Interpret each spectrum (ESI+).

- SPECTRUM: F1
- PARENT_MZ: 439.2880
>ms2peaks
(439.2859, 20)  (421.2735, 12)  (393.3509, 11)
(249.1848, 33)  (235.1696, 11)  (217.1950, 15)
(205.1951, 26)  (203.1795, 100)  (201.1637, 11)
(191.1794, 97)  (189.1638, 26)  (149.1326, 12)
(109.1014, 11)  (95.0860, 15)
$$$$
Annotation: Tentative formulas, best first: C25H43O4S+, score 0.69. If C25H43O4S+: main product ions: 249.1848 C16H25O2+, 235.1696 C15H23O2+, 217.1950 C16H25+, 205.1951 C15H25+, 203.1795 C15H23+, 201.1637 C15H21+, 191.1794 C14H23+, 189.1638 C14H21+, 149.1326 C11H17+, 109.1014 C8H13+, 95.0860 C7H11+. tR 357 s.

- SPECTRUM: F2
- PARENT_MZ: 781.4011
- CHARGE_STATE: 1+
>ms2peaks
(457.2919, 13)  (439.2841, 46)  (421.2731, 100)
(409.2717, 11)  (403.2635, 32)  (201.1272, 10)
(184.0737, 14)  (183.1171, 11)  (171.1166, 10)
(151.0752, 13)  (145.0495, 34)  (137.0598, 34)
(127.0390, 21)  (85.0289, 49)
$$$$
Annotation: C40H61O15+; most likely C40H60O15 as [M+H]+. No structure assigned. Class: Steroids and steroid derivatives. Estimated probability 0.82. tR 358 s.
Peak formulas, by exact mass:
  m/z 85.0289 C4H5O2+
  m/z 127.0390 C6H7O3+
  m/z 137.0598 C8H9O2+
  m/z 145.0495 C6H9O4+
  m/z 151.0752 C9H11O2+
  m/z 171.1166 C13H15+
  m/z 183.1171 C14H15+
  m/z 184.0737 C9H12O4+•
  m/z 201.1272 C14H17O+
  m/z 403.2635 C28H35O2+
  m/z 421.2731 C28H37O3+
  m/z 439.2841 C28H39O4+

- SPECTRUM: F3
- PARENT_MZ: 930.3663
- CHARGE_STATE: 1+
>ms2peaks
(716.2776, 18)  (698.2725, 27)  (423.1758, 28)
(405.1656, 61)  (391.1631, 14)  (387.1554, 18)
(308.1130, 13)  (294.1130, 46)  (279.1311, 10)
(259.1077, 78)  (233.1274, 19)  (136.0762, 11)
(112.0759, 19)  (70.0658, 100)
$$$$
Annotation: Small ions: 136.0762 C8H10NO+, 112.0759 C6H10NO+. tR 360 s.

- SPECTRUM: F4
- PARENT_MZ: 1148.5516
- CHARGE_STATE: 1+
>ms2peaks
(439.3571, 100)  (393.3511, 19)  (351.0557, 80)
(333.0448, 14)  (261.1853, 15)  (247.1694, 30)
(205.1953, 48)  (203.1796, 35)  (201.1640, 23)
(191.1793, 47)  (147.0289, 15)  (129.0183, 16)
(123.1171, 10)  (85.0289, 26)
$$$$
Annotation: Ion formula probably C54H86NO25+. This ion alone may not settle the call. Estimated probability 0.86. tR 362 s.
Peak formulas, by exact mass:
  m/z 85.0289 C4H5O2+
  m/z 123.1171 C9H15+
  m/z 129.0183 C5H5O4+
  m/z 147.0289 C5H7O5+
  m/z 191.1793 C14H23+
  m/z 201.1640 C15H21+
  m/z 203.1796 C15H23+
  m/z 205.1953 C15H25+
  m/z 247.1694 C16H23O2+
  m/z 261.1853 C17H25O2+
  m/z 333.0448 C12H13O11+
  m/z 351.0557 C12H15O12+
  m/z 393.3511 C29H45+
  m/z 439.3571 C30H47O2+

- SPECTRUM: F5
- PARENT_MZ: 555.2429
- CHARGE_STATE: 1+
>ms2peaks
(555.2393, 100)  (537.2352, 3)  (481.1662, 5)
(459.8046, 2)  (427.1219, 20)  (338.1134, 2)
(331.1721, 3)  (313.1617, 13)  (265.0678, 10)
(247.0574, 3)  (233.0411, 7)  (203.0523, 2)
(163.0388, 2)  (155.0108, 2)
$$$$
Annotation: Ion formula probably C25H40NaO12+. This scan alone may not settle the call. Estimated probability 0.51. tR 363 s.
Peak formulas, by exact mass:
  m/z 163.0388 C9H7O3+
  m/z 203.0523 C6H12NaO6+
  m/z 247.0574 C11H12NaO5+
  m/z 265.0678 C11H14NaO6+
  m/z 313.1617 C14H26NaO6+
  m/z 331.1721 C14H28NaO7+
  m/z 427.1219 C17H24NaO11+ loss of C8H16O
  m/z 555.2393 C25H40NaO12+ precursor

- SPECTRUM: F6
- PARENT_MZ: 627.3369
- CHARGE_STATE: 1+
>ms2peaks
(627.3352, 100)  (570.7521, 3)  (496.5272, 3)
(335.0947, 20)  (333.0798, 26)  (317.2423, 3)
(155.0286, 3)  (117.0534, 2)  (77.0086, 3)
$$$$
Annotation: C30H52NaO12+; most likely C30H52O12 as [M+Na]+. No structure assigned. This ion alone may not settle the call. Estimated probability 0.84. tR 363 s.
Peak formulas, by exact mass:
  m/z 333.0798 C11H18NaO10+
  m/z 335.0947 C11H20NaO10+
  m/z 627.3352 C30H52NaO12+ precursor

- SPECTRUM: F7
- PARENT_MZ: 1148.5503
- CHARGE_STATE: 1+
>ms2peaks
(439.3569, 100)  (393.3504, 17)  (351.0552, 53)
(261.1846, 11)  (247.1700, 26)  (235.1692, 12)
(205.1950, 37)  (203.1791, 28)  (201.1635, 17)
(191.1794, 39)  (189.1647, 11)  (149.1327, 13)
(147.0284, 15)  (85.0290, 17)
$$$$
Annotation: Ion formula probably C54H86NO25+. This ion alone may not settle the call. Estimated probability 0.88. tR 363 s.
Peak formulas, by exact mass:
  m/z 85.0290 C4H5O2+
  m/z 147.0284 C5H7O5+
  m/z 149.1327 C11H17+
  m/z 189.1647 C14H21+
  m/z 191.1794 C14H23+
  m/z 201.1635 C15H21+
  m/z 203.1791 C15H23+
  m/z 205.1950 C15H25+
  m/z 235.1692 C15H23O2+
  m/z 247.1700 C16H23O2+
  m/z 261.1846 C17H25O2+
  m/z 351.0552 C12H15O12+
  m/z 393.3504 C29H45+
  m/z 439.3569 C30H47O2+

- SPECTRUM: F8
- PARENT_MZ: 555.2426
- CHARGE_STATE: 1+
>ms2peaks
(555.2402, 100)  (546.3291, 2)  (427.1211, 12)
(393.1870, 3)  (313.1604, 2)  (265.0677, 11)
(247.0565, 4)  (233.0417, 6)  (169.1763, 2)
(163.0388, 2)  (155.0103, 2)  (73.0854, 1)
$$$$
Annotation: C25H40NaO12+; most likely C25H40O12 as [M+Na]+. No structure assigned. Class: Prenol lipids. This ion alone may not settle the call. Estimated probability 0.89. tR 368 s.
Peak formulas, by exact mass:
  m/z 163.0388 C9H7O3+
  m/z 233.0417 C10H10NaO5+
  m/z 265.0677 C11H14NaO6+
  m/z 427.1211 C17H24NaO11+ loss of C8H16O
  m/z 555.2402 C25H40NaO12+ precursor

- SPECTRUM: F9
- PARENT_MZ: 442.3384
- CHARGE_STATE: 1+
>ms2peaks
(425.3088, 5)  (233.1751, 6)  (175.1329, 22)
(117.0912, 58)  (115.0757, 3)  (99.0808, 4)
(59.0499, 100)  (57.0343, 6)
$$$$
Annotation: Likely PPG (7), CC(O)COC(C)COC(C)COC(C)COC(C)COC(C)COC(C)CO (C21H44O8, [M+NH4]+). Estimated probability 0.86. tR 369 s.
Ranked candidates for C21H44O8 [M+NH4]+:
  PPG (7), CC(O)COC(C)COC(C)COC(C)COC(C)COC(C)COC(C)CO 86%
  CC(O)COCC(C)OCC(C)OCC(C)OCC(C)OCC(C)OCC(C)O 3%
  other 11%
Peak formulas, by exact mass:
  m/z 57.0343 C3H5O+
  m/z 59.0499 C3H7O+
  m/z 117.0912 C6H13O2+
  m/z 175.1329 C9H19O3+
  m/z 233.1751 C12H25O4+

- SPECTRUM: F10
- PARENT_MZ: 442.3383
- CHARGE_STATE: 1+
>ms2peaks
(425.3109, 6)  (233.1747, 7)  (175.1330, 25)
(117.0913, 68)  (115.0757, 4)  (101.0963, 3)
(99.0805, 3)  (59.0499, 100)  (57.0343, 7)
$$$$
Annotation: Likely PPG (7), CC(O)COC(C)COC(C)COC(C)COC(C)COC(C)COC(C)CO (C21H44O8, [M+NH4]+). Estimated probability 0.86. tR 370 s.
Ranked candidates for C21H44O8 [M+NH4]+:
  PPG (7), CC(O)COC(C)COC(C)COC(C)COC(C)COC(C)COC(C)CO 86%
  CC(O)COCC(C)OCC(C)OCC(C)OCC(C)OCC(C)OCC(C)O 3%
  other 11%
Peak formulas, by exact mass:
  m/z 57.0343 C3H5O+
  m/z 59.0499 C3H7O+
  m/z 115.0757 C6H11O2+
  m/z 117.0913 C6H13O2+
  m/z 175.1330 C9H19O3+
  m/z 233.1747 C12H25O4+
  m/z 425.3109 C21H45O8+ loss of NH3

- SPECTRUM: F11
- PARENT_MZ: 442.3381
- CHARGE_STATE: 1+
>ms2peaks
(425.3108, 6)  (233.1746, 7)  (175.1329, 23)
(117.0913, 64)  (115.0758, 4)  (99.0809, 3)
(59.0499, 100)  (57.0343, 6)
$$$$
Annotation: Likely PPG (7), CC(O)COC(C)COC(C)COC(C)COC(C)COC(C)COC(C)CO (C21H44O8, [M+NH4]+). Class: Organooxygen compounds. Estimated probability 0.86. tR 371 s.
Ranked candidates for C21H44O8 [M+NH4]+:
  PPG (7), CC(O)COC(C)COC(C)COC(C)COC(C)COC(C)COC(C)CO 86%
  CC(O)COCC(C)OCC(C)OCC(C)OCC(C)OCC(C)OCC(C)O 3%
  other 11%
Peak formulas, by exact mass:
  m/z 57.0343 C3H5O+
  m/z 59.0499 C3H7O+
  m/z 117.0913 C6H13O2+
  m/z 175.1329 C9H19O3+
  m/z 233.1746 C12H25O4+
  m/z 425.3108 C21H45O8+ loss of NH3

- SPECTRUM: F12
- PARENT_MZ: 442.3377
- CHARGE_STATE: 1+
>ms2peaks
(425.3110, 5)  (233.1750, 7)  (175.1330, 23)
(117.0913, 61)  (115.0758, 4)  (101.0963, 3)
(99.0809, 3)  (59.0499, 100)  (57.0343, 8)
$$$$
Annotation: Likely PPG (7), CC(O)COC(C)COC(C)COC(C)COC(C)COC(C)COC(C)CO (C21H44O8, [M+NH4]+). Class: Organooxygen compounds. Estimated probability 0.86. tR 373 s.
Ranked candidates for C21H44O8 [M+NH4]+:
  PPG (7), CC(O)COC(C)COC(C)COC(C)COC(C)COC(C)COC(C)CO 86%
  CC(O)COCC(C)OCC(C)OCC(C)OCC(C)OCC(C)OCC(C)O 3%
  other 11%
Peak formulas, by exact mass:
  m/z 57.0343 C3H5O+
  m/z 59.0499 C3H7O+
  m/z 115.0758 C6H11O2+
  m/z 117.0913 C6H13O2+
  m/z 175.1330 C9H19O3+
  m/z 233.1750 C12H25O4+
  m/z 425.3110 C21H45O8+ loss of NH3

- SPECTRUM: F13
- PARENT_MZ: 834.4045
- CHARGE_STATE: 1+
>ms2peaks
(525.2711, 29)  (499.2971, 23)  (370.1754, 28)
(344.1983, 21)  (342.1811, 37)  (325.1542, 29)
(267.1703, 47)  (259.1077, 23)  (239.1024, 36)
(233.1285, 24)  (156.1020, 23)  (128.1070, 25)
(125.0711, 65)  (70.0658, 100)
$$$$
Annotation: Small ions: 156.1020 C8H14NO2+, 128.1070 C7H14NO+, 125.0711 C6H9N2O+. tR 374 s.

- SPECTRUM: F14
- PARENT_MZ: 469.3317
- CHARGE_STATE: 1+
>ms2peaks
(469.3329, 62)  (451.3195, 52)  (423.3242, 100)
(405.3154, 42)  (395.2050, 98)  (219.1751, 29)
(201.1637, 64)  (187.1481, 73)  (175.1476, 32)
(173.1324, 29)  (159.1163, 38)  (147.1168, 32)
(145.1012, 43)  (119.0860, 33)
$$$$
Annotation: Ion formula C30H45O4+; adduct and structure open. Estimated probability 1.00. tR 374 s.
Ranked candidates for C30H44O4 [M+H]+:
  Liquidambaric lactone, CC1(C)CCC23CCC4(C)C5(C)CCC6C(C)(C)C(=O)CCC6(C)C5C5OC5C4(OC2=O)C3C1 21%
  CC1(C)CCC23CCC4(C)C5(C)CCC6C(C)(C)C(=O)CCC6(C)C5CC(=O)C4(OC2=O)C3C1 6%
  diketo leucolactone, CC1(C)CC(=O)C23CCC4(C)C5(C)CCC6C(C)(C)C(=O)CCC6(C)C5CCC4(OC2=O)C3C1 4%
  other 69%
Peak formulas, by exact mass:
  m/z 119.0860 C9H11+
  m/z 145.1012 C11H13+
  m/z 147.1168 C11H15+
  m/z 159.1163 C12H15+
  m/z 173.1324 C13H17+
  m/z 175.1476 C13H19+
  m/z 187.1481 C14H19+
  m/z 201.1637 C15H21+
  m/z 219.1751 C15H23O+
  m/z 405.3154 C29H41O+ loss of CH2O2 + H2O
  m/z 451.3195 C30H43O3+ loss of H2O
  m/z 469.3329 C30H45O4+ precursor

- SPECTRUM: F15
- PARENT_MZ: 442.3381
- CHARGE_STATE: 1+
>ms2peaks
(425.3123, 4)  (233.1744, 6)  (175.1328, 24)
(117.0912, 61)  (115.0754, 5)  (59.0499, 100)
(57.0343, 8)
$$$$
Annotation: Likely PPG (7), CC(O)COC(C)COC(C)COC(C)COC(C)COC(C)COC(C)CO (C21H44O8, [M+NH4]+). Class: Organooxygen compounds. Estimated probability 0.86. tR 375 s.
Ranked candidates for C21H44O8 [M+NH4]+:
  PPG (7), CC(O)COC(C)COC(C)COC(C)COC(C)COC(C)COC(C)CO 86%
  CC(O)COCC(C)OCC(C)OCC(C)OCC(C)OCC(C)OCC(C)O 3%
  other 11%
Peak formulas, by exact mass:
  m/z 57.0343 C3H5O+
  m/z 59.0499 C3H7O+
  m/z 115.0754 C6H11O2+
  m/z 117.0912 C6H13O2+
  m/z 175.1328 C9H19O3+
  m/z 233.1744 C12H25O4+
  m/z 425.3123 C21H45O8+ loss of NH3

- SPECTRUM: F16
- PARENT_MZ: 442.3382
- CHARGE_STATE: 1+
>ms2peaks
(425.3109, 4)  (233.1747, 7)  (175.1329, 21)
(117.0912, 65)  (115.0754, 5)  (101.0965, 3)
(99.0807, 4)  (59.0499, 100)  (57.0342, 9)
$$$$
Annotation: Likely PPG (7), CC(O)COC(C)COC(C)COC(C)COC(C)COC(C)COC(C)CO (C21H44O8, [M+NH4]+). Class: Organooxygen compounds. Estimated probability 0.86. tR 376 s.
Ranked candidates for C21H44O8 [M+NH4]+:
  PPG (7), CC(O)COC(C)COC(C)COC(C)COC(C)COC(C)COC(C)CO 86%
  CC(O)COCC(C)OCC(C)OCC(C)OCC(C)OCC(C)OCC(C)O 3%
  other 11%
Peak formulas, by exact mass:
  m/z 57.0342 C3H5O+
  m/z 59.0499 C3H7O+
  m/z 99.0807 C6H11O+
  m/z 115.0754 C6H11O2+
  m/z 117.0912 C6H13O2+
  m/z 175.1329 C9H19O3+
  m/z 233.1747 C12H25O4+
  m/z 425.3109 C21H45O8+ loss of NH3

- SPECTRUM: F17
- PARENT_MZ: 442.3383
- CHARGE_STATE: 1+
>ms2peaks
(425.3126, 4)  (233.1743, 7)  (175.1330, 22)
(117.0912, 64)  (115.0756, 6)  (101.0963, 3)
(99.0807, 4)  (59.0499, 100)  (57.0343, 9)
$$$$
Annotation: Likely PPG (7), CC(O)COC(C)COC(C)COC(C)COC(C)COC(C)COC(C)CO (C21H44O8, [M+NH4]+). Class: Organooxygen compounds. Estimated probability 0.86. tR 377 s.
Ranked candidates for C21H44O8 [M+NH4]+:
  PPG (7), CC(O)COC(C)COC(C)COC(C)COC(C)COC(C)COC(C)CO 86%
  CC(O)COCC(C)OCC(C)OCC(C)OCC(C)OCC(C)OCC(C)O 3%
  other 11%
Peak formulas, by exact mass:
  m/z 57.0343 C3H5O+
  m/z 59.0499 C3H7O+
  m/z 99.0807 C6H11O+
  m/z 115.0756 C6H11O2+
  m/z 117.0912 C6H13O2+
  m/z 175.1330 C9H19O3+
  m/z 233.1743 C12H25O4+

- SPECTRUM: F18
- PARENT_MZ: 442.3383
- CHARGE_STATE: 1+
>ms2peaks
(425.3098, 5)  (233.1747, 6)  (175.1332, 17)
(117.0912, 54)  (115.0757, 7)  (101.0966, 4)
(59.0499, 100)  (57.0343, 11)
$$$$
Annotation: Likely PPG (7), CC(O)COC(C)COC(C)COC(C)COC(C)COC(C)COC(C)CO (C21H44O8, [M+NH4]+). Class: Organooxygen compounds. Estimated probability 0.86. tR 378 s.
Ranked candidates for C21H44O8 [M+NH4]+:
  PPG (7), CC(O)COC(C)COC(C)COC(C)COC(C)COC(C)COC(C)CO 86%
  CC(O)COCC(C)OCC(C)OCC(C)OCC(C)OCC(C)OCC(C)O 3%
  other 11%
Peak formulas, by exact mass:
  m/z 57.0343 C3H5O+
  m/z 59.0499 C3H7O+
  m/z 101.0966 C6H13O+
  m/z 115.0757 C6H11O2+
  m/z 117.0912 C6H13O2+
  m/z 175.1332 C9H19O3+
  m/z 233.1747 C12H25O4+
  m/z 425.3098 C21H45O8+ loss of NH3

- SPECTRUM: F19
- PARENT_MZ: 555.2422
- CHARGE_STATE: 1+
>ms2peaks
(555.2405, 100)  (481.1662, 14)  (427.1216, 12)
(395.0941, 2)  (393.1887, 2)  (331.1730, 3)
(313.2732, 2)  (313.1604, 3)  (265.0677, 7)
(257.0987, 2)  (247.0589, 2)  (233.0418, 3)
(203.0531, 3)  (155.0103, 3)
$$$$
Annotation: C25H40NaO12+; most likely C25H40O12 as [M+Na]+. No structure assigned. Class: Prenol lipids. This ion alone may not settle the call. Estimated probability 0.88. tR 381 s.
Peak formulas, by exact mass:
  m/z 203.0531 C6H12NaO6+
  m/z 233.0418 C10H10NaO5+
  m/z 257.0987 C10H18NaO6+
  m/z 265.0677 C11H14NaO6+
  m/z 313.2732 C19H37O3+
  m/z 331.1730 C14H28NaO7+
  m/z 393.1887 C19H30NaO7+ loss of C6H10O5
  m/z 395.0941 C16H20NaO10+ loss of C9H20O2
  m/z 427.1216 C17H24NaO11+ loss of C8H16O
  m/z 555.2405 C25H40NaO12+ precursor

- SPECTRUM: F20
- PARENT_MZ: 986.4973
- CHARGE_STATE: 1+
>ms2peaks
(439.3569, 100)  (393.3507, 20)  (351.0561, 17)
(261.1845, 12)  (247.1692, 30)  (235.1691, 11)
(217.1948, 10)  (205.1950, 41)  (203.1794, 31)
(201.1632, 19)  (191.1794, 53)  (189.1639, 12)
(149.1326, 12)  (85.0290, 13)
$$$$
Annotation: [M+NH4]+ of C48H72O20; a weak lead is COC(=O)COC1OC2C(O)C(OC3CCC4(C)C(CCC5(C)C4CC=C4C6CC(C)(C)CCC6(C(=O)OC6OC(CO)C(O)C(O)C6O)CCC45C)C3(C)C)OC(C(=O)O)C2OC1(O)C(=O)O or something close to it. Class: Prenol lipids. Estimated probability 0.51. tR 382 s.
Peak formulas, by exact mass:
  m/z 85.0290 C4H5O2+
  m/z 149.1326 C11H17+
  m/z 189.1639 C14H21+
  m/z 191.1794 C14H23+
  m/z 201.1632 C15H21+
  m/z 203.1794 C15H23+
  m/z 205.1950 C15H25+
  m/z 217.1948 C16H25+
  m/z 235.1691 C15H23O2+
  m/z 247.1692 C16H23O2+
  m/z 261.1845 C17H25O2+
  m/z 351.0561 C12H15O12+
  m/z 393.3507 C29H45+
  m/z 439.3569 C30H47O2+

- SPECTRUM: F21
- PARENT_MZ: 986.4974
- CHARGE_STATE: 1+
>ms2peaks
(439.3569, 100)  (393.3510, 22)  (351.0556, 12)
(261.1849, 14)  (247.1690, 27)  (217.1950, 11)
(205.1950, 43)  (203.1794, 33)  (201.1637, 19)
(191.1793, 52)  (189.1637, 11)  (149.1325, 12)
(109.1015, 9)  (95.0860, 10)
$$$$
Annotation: [M+NH4]+ of C48H72O20; a weak lead is COC(=O)COC1OC2C(O)C(OC3CCC4(C)C(CCC5(C)C4CC=C4C6CC(C)(C)CCC6(C(=O)OC6OC(CO)C(O)C(O)C6O)CCC45C)C3(C)C)OC(C(=O)O)C2OC1(O)C(=O)O or something close to it. Class: Prenol lipids. Estimated probability 0.51. tR 383 s.
Peak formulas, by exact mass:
  m/z 95.0860 C7H11+
  m/z 109.1015 C8H13+
  m/z 149.1325 C11H17+
  m/z 189.1637 C14H21+
  m/z 191.1793 C14H23+
  m/z 201.1637 C15H21+
  m/z 203.1794 C15H23+
  m/z 205.1950 C15H25+
  m/z 217.1950 C16H25+
  m/z 247.1690 C16H23O2+
  m/z 261.1849 C17H25O2+
  m/z 351.0556 C12H15O12+
  m/z 393.3510 C29H45+
  m/z 439.3569 C30H47O2+

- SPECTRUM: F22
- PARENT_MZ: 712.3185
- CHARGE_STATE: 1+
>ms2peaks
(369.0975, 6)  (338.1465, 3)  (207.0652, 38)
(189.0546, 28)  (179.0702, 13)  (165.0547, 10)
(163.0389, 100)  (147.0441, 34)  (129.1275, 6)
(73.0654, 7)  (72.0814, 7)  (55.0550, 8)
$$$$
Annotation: Tentative formulas, best first: C34H50NO15+, score 0.64. If C34H50NO15+: assigned ions: 369.0975 C20H17O7+, 207.0652 C11H11O4+, 189.0546 C11H9O3+, 179.0702 C10H11O3+, 165.0547 C9H9O3+, 163.0389 C9H7O3+, 147.0441 C9H7O2+, 129.1275 C8H17O+, 73.0654 C4H9O+, 55.0550 C4H7+. tR 384 s.

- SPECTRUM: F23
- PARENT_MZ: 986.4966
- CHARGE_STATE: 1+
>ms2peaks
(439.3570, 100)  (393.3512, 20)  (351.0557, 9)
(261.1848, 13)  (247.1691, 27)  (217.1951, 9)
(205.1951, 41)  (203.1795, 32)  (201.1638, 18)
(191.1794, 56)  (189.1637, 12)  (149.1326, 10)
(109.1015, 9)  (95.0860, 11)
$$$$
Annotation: [M+NH4]+ of C48H72O20; a weak lead is COC(=O)COC1OC2C(O)C(OC3CCC4(C)C(CCC5(C)C4CC=C4C6CC(C)(C)CCC6(C(=O)OC6OC(CO)C(O)C(O)C6O)CCC45C)C3(C)C)OC(C(=O)O)C2OC1(O)C(=O)O or something close to it. Class: Prenol lipids. Estimated probability 0.51. tR 384 s.
Peak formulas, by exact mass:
  m/z 95.0860 C7H11+
  m/z 109.1015 C8H13+
  m/z 149.1326 C11H17+
  m/z 189.1637 C14H21+
  m/z 191.1794 C14H23+
  m/z 201.1638 C15H21+
  m/z 203.1795 C15H23+
  m/z 205.1951 C15H25+
  m/z 217.1951 C16H25+
  m/z 247.1691 C16H23O2+
  m/z 261.1848 C17H25O2+
  m/z 351.0557 C12H15O12+
  m/z 393.3512 C29H45+
  m/z 439.3570 C30H47O2+

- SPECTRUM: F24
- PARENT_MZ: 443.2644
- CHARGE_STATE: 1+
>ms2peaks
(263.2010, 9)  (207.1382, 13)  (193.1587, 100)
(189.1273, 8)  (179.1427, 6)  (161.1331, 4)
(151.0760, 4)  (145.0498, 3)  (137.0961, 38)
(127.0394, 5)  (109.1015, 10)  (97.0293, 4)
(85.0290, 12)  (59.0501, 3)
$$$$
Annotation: C23H39O8+; most likely C23H38O8 as [M+H]+. No structure assigned. Estimated probability 0.83. tR 385 s.
Peak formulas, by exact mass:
  m/z 85.0290 C4H5O2+
  m/z 97.0293 C5H5O2+
  m/z 109.1015 C8H13+
  m/z 127.0394 C6H7O3+
  m/z 137.0961 C9H13O+
  m/z 161.1331 C12H17+
  m/z 179.1427 C12H19O+
  m/z 189.1273 C13H17O+
  m/z 193.1587 C13H21O+
  m/z 207.1382 C13H19O2+
  m/z 263.2010 C17H27O2+ loss of C6H12O6

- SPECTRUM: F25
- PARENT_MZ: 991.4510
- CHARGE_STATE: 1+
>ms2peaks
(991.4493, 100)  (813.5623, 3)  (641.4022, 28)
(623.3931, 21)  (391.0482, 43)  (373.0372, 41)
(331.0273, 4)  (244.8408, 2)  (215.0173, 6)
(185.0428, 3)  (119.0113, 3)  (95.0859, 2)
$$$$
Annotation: [M+Na]+ of C48H72O20; a weak lead is COC1(C(=O)O)OC2C(C(=O)O)OC(OC3CCC4(C)C(CCC5(C)C4CC=C4C6CC(C)(C)CCC6(C(=O)OC6OC(CO)C(O)C(O)C6O)CCC45C)C3(C)C)C(O)C2OC1OCC(=O)O or something close to it. Class: Prenol lipids. Estimated probability 0.51. tR 385 s.
Peak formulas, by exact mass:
  m/z 95.0859 C7H11+
  m/z 119.0113 C5H4NaO2+
  m/z 185.0428 C6H10NaO5+
  m/z 331.0273 C10H12NaO11+
  m/z 373.0372 C12H14NaO12+
  m/z 391.0482 C12H16NaO13+
  m/z 641.4022 C36H58NaO8+
  m/z 991.4493 C48H72NaO20+ precursor

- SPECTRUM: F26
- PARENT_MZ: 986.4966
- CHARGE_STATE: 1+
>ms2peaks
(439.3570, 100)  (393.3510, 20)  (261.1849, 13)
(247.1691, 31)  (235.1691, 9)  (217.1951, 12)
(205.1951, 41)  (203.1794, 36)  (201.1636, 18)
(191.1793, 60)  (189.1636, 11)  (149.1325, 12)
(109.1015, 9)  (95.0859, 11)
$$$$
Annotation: [M+NH4]+ of C48H72O20; a weak lead is COC(=O)COC1OC2C(O)C(OC3CCC4(C)C(CCC5(C)C4CC=C4C6CC(C)(C)CCC6(C(=O)OC6OC(CO)C(O)C(O)C6O)CCC45C)C3(C)C)OC(C(=O)O)C2OC1(O)C(=O)O or something close to it. Class: Prenol lipids. Estimated probability 0.51. tR 385 s.
Peak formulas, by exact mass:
  m/z 95.0859 C7H11+
  m/z 109.1015 C8H13+
  m/z 149.1325 C11H17+
  m/z 189.1636 C14H21+
  m/z 191.1793 C14H23+
  m/z 201.1636 C15H21+
  m/z 203.1794 C15H23+
  m/z 205.1951 C15H25+
  m/z 217.1951 C16H25+
  m/z 235.1691 C15H23O2+
  m/z 247.1691 C16H23O2+
  m/z 261.1849 C17H25O2+
  m/z 393.3510 C29H45+
  m/z 439.3570 C30H47O2+

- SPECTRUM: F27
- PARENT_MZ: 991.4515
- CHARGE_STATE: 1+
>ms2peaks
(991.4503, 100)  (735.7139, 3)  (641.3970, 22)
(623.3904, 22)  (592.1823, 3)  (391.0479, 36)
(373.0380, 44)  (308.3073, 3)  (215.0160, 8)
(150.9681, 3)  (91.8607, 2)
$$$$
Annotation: [M+Na]+ of C48H72O20; a weak lead is COC1(C(=O)O)OC2C(C(=O)O)OC(OC3CCC4(C)C(CCC5(C)C4CC=C4C6CC(C)(C)CCC6(C(=O)OC6OC(CO)C(O)C(O)C6O)CCC45C)C3(C)C)C(O)C2OC1OCC(=O)O or something close to it. Class: Prenol lipids. Estimated probability 0.51. tR 386 s.
Peak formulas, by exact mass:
  m/z 215.0160 C6H8NaO7+
  m/z 373.0380 C12H14NaO12+
  m/z 391.0479 C12H16NaO13+
  m/z 623.3904 C36H56NaO7+
  m/z 991.4503 C48H72NaO20+ precursor

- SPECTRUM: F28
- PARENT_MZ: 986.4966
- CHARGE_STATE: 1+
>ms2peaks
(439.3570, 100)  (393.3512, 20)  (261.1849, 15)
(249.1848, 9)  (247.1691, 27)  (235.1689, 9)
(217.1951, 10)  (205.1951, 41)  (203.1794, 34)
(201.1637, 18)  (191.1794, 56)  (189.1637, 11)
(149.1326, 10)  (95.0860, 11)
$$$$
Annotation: [M+NH4]+ of C48H72O20; a weak lead is COC(=O)COC1OC2C(O)C(OC3CCC4(C)C(CCC5(C)C4CC=C4C6CC(C)(C)CCC6(C(=O)OC6OC(CO)C(O)C(O)C6O)CCC45C)C3(C)C)OC(C(=O)O)C2OC1(O)C(=O)O or something close to it. Class: Prenol lipids. Estimated probability 0.51. tR 387 s.
Peak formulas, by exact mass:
  m/z 95.0860 C7H11+
  m/z 149.1326 C11H17+
  m/z 189.1637 C14H21+
  m/z 191.1794 C14H23+
  m/z 201.1637 C15H21+
  m/z 203.1794 C15H23+
  m/z 205.1951 C15H25+
  m/z 217.1951 C16H25+
  m/z 235.1689 C15H23O2+
  m/z 247.1691 C16H23O2+
  m/z 249.1848 C16H25O2+
  m/z 261.1849 C17H25O2+
  m/z 393.3512 C29H45+
  m/z 439.3570 C30H47O2+

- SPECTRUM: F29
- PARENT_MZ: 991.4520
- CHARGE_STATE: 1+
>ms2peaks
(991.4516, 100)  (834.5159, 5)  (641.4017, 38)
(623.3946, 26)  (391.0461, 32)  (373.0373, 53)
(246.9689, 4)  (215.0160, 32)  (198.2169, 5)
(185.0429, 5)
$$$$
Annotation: [M+Na]+ of C48H72O20; a weak lead is COC1(C(=O)O)OC2C(C(=O)O)OC(OC3CCC4(C)C(CCC5(C)C4CC=C4C6CC(C)(C)CCC6(C(=O)OC6OC(CO)C(O)C(O)C6O)CCC45C)C3(C)C)C(O)C2OC1OCC(=O)O or something close to it. Class: Prenol lipids. Estimated probability 0.51. tR 387 s.
Peak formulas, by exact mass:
  m/z 185.0429 C6H10NaO5+
  m/z 215.0160 C6H8NaO7+
  m/z 246.9689 C5H4NaO10+
  m/z 373.0373 C12H14NaO12+
  m/z 391.0461 C21H11O8+
  m/z 623.3946 C38H55O7+
  m/z 641.4017 C36H58NaO8+
  m/z 991.4516 C48H72NaO20+ precursor

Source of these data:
Organism or sample type: Gardenia jasminoides
Mass spectrometer: Orbitrap Fusion
Sample: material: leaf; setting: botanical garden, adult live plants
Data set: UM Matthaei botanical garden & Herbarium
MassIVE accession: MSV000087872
